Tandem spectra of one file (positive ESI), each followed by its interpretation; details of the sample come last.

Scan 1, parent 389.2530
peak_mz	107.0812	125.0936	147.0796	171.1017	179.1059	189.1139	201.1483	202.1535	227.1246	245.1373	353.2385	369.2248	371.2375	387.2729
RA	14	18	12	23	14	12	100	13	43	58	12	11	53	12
Ion formula probably C20H37O7+. This scan alone may not settle the call. tR 346 s.

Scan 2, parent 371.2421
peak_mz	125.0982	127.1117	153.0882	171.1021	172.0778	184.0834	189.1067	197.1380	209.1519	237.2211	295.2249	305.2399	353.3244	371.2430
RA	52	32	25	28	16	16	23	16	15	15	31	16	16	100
Ion formula probably C20H35O6+. This scan alone may not settle the call. Some main peaks are unassigned, so the spectrum may be mixed. tR 346 s.

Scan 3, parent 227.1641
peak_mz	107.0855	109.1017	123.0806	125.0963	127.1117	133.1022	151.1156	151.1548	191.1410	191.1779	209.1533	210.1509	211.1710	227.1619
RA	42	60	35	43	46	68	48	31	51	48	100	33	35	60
Mass differences fit H2O to 209.1533. Candidate ion formulas, none certain: C13H23O3+ (53% of fragment height). Assuming C13H23O3+: fragment formulas: 209.1533 C13H21O2+, 133.1022 C10H13+, 127.1117 C8H15O+, 125.0963 C8H13O+, 123.0806 C8H11O+, 109.1017 C8H13+, 107.0855 C8H11+. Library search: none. tR 346 s.

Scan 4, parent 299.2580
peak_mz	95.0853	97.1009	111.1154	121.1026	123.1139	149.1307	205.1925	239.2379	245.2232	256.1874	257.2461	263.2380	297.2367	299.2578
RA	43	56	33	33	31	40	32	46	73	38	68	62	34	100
The ion is C18H35O3+. tR 347 s.

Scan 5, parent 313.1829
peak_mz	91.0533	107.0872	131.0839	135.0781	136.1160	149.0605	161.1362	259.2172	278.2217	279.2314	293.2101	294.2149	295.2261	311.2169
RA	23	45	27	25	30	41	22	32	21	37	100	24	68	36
No confident formula. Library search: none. tR 348 s.

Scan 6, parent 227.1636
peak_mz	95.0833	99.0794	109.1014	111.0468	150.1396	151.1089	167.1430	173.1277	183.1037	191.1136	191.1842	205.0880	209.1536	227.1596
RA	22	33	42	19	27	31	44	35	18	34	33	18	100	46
Ion formula probably C13H23O3+. tR 348 s.

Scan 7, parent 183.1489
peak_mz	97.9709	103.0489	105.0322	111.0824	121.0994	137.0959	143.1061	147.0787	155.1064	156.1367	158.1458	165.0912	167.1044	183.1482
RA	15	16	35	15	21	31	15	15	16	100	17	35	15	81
Ion formula probably C10H19N2O+. This scan alone may not settle the call. Some main peaks are unassigned, so the spectrum may be mixed. tR 349 s.

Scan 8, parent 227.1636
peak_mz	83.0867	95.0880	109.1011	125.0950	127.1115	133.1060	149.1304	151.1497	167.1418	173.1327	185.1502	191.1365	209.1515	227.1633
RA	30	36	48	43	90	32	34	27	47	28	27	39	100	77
The ion is C13H23O3+. This scan alone may not settle the call. Some main peaks are unassigned, so the spectrum may be mixed. tR 349 s.

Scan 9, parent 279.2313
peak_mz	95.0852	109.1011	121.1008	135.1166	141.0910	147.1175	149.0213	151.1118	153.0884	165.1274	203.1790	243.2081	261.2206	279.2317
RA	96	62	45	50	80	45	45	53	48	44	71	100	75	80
ion	C7H11+	C8H13+	C9H13+	C10H15+	C8H13O2+	C11H15+	-	C10H15O+	-	C11H17O+	C15H23+ (C3H8O2 lost)	-	C18H29O+ (H2O lost)	precursor
The ion is C18H31O2+. Estimated probability 1.00. tR 350 s.

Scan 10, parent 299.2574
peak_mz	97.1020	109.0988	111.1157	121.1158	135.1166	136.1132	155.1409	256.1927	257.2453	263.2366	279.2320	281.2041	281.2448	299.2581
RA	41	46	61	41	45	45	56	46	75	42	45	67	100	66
Ion formula probably C18H35O3+. Some main peaks are unassigned, so the spectrum may be mixed. tR 350 s.

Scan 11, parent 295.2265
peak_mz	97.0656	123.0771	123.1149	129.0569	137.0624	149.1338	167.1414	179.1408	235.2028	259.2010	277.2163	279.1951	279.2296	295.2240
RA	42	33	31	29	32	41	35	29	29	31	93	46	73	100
Mass differences fit H2O to 277.2163. Small ions: 97.0656 C6H9O+. No confident formula. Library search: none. tR 350 s.

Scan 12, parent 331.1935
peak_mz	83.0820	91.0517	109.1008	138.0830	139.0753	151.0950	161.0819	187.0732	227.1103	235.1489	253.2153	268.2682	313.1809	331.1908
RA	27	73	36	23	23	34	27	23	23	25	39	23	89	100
Small ions: 109.1008 C8H13+. No confident formula. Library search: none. tR 350 s.

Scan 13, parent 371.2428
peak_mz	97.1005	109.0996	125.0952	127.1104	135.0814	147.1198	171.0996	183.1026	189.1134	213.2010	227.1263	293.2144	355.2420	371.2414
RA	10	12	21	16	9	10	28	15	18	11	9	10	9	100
Ion formula probably C20H35O6+. This scan alone may not settle the call. tR 350 s.

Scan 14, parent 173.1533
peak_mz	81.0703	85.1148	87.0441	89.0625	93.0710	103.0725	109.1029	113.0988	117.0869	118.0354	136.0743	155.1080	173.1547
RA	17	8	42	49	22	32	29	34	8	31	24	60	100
Likely formula C10H20O2 ([M+H]+, ion C10H21O2+). tR 351 s.

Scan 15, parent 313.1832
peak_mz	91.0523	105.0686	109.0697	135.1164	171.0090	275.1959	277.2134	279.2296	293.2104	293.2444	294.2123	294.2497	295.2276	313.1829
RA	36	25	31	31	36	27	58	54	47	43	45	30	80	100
Small ions: 135.1164 C10H15+. No confident formula. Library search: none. tR 352 s.

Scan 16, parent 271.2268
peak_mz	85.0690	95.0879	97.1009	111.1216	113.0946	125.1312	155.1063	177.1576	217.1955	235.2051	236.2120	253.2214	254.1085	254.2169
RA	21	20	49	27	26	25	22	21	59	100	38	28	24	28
Ion formula probably C16H31O3+. tR 352 s.

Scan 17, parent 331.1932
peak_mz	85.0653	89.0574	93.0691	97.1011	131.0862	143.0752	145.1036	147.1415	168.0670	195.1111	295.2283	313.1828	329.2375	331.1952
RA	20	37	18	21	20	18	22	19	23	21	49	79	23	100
Mass differences fit H2O to 313.1828. Small ions: 131.0862 C10H11+, 97.1011 C7H13+, 93.0691 C7H9+, 85.0653 C5H9O+. No confident formula. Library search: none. tR 352 s.

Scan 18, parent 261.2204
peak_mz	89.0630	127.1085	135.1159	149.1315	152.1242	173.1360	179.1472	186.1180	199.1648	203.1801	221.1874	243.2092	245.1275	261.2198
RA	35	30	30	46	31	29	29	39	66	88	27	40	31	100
The ion is C18H29O+. This scan alone may not settle the call. Some main peaks are unassigned, so the spectrum may be mixed. tR 352 s.

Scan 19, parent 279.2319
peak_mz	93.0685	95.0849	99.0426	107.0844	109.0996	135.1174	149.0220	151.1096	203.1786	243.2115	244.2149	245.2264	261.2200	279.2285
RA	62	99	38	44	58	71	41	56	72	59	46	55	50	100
Mass differences fit H2O to 261.2200, 2 H2O to 243.2115. Small ions: 135.1174 C10H15+, 95.0849 C7H11+. No confident formula. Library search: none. tR 353 s.

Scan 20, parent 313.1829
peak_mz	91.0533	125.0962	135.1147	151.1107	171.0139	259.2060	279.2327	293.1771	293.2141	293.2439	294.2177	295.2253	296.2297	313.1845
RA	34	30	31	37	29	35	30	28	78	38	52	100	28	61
Mass differences fit HF to 293.1771. No confident formula. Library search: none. tR 353 s.

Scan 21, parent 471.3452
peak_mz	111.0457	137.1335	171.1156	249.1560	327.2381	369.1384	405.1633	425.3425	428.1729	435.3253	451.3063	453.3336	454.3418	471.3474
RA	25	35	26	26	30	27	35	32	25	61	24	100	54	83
Ion formula probably C30H47O4+. This scan alone may not settle the call. tR 353 s.

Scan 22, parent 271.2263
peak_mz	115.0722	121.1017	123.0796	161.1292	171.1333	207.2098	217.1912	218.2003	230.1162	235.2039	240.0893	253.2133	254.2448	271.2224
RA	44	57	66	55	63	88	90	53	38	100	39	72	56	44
Ion formula probably C16H31O3+. tR 353 s.

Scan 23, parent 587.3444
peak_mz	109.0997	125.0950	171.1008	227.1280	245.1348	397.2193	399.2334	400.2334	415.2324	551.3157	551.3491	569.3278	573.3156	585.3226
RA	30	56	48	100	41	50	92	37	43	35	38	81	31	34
Ion formula probably C30H51O11+. This scan alone may not settle the call. tR 354 s.

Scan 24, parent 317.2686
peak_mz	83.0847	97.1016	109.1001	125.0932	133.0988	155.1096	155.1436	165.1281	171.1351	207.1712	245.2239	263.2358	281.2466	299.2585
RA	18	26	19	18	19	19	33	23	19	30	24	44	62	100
ion	C6H11+	C7H13+	-	-	-	-	C10H19O+	C11H17O+	-	-	-	C18H31O+ (3 H2O lost)	C18H33O2+ (2 H2O lost)	C18H35O3+ (H2O lost)
Likely formula C18H36O4 ([M+H]+, ion C18H37O4+). Estimated probability 1.00. tR 354 s.
Possible structures for C18H36O4 [M+H]+ (probability): 9,10-Dihydroxystearic acid, CCCCCCCCC(O)C(O)CCCCCCCC(=O)O (30%); 2,18-dihydroxyoctadecanoic acid, O=C(O)C(O)CCCCCCCCCCCCCCCCO (3%); other (67%)

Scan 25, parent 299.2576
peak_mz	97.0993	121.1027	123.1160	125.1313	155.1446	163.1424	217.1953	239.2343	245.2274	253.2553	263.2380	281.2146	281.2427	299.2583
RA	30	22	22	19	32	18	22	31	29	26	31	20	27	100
The ion is C18H35O3+. tR 356 s.

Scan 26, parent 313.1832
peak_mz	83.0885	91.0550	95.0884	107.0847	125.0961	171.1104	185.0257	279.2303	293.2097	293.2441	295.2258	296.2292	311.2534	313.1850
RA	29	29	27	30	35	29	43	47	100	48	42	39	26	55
Small ions: 91.0550 C7H7+. Possible markers: 91.0550 (benzyl or tropylium). No confident formula. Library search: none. tR 356 s.

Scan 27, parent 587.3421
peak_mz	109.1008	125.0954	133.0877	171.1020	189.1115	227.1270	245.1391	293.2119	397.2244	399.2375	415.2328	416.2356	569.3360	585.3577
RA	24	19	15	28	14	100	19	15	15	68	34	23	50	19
ion	C8H13+	C8H13O+	-	C9H15O3+	C9H17O4+	C12H19O4+	C12H21O5+	C18H29O3+	C21H33O7+	C21H35O7+	C21H35O8+	-	-	-
Ion formula probably C30H51O11+. Estimated probability 0.62. tR 357 s.

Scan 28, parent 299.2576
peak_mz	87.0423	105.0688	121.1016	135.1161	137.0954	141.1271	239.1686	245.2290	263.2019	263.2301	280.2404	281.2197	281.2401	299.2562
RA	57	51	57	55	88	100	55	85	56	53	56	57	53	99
Ion formula probably C18H35O3+. Some main peaks are unassigned, so the spectrum may be mixed. tR 357 s.

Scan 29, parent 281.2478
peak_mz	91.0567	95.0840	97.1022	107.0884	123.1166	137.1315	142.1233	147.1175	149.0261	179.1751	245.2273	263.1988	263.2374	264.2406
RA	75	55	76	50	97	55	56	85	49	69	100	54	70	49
The ion is C18H33O2+. Possibly formed in the source. Some main peaks are unassigned, so the spectrum may be mixed. tR 358 s.

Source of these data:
Listed for the study as a whole: Homo sapiens, environmental samples
Acquired on: maXis
Preparation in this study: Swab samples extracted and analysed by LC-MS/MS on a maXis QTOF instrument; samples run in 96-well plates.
Sample: material: house wall surface
Dataset: Amazon skin and environmental samples
